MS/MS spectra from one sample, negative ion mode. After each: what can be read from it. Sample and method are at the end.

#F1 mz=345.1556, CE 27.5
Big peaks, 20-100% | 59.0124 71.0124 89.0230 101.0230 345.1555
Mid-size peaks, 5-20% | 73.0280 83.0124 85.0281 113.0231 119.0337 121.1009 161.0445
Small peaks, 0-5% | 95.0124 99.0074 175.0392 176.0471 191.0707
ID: Best ion formula, uncertain: C16H25O8-. This spectrum alone may not be enough to confirm it.

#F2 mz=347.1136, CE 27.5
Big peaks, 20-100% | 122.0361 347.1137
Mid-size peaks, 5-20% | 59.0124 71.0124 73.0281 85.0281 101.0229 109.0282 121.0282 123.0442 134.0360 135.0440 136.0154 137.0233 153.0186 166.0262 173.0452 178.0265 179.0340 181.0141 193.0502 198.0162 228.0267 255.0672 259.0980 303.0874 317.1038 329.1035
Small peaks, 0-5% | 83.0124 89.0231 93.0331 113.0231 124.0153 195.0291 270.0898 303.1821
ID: Neutral losses: H2O to 329.1035, CH2O to 317.1038. Low-mass fragments fit 166.0262 C6H4N3O3-, 122.0361 C5H4N3O-.

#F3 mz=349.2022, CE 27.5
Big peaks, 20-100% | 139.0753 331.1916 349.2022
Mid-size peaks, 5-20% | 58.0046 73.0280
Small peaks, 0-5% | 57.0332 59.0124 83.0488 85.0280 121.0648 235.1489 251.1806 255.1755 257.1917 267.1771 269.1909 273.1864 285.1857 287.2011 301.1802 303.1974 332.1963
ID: The ion is C20H29O5-.

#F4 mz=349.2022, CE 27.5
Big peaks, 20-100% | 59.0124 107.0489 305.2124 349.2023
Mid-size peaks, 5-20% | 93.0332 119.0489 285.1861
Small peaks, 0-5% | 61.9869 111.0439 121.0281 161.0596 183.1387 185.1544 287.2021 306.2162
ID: The ion is C20H29O5-.

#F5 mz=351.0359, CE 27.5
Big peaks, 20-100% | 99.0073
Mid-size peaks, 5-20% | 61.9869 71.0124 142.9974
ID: The ion is C15H11O10-.

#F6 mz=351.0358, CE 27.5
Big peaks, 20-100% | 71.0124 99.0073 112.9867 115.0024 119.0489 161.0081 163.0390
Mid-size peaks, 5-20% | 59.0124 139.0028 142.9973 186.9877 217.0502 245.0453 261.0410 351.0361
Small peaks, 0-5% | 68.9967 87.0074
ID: Likely formula C15H12O10 ([M-H]-, ion C15H11O10-).

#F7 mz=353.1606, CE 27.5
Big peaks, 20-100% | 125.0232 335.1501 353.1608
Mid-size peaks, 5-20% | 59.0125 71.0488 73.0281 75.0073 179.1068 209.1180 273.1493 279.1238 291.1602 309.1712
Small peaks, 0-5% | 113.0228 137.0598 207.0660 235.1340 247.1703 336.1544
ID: Likely formula C18H26O7 ([M-H]-, ion C18H25O7-). (p = 0.81).
Peak formulas, by exact mass: m/z 207.0660 C11H11O4- | m/z 209.1180 C12H17O3- | m/z 235.1340 C14H19O3- | m/z 247.1703 C16H23O2- | m/z 273.1493 C17H21O3- | m/z 279.1238 C15H19O5- | m/z 291.1602 C17H23O4- | m/z 309.1712 C17H25O5- | m/z 335.1501 C18H23O6- | m/z 353.1608 C18H25O7- (precursor)

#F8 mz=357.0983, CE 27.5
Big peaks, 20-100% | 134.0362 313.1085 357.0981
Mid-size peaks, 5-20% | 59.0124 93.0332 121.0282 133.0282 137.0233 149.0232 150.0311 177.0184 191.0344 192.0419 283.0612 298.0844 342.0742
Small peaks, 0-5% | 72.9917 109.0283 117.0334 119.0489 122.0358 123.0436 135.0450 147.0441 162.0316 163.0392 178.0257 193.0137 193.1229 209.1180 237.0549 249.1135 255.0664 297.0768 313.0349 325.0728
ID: Best ion formula, uncertain: C19H17O7-.

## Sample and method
Organism listed for the study: Ginkgo biloba
Acquired on: Q Exactive
Project: Reference metabolome of Ginkgo biloba, several tissues, redundant spectra removed
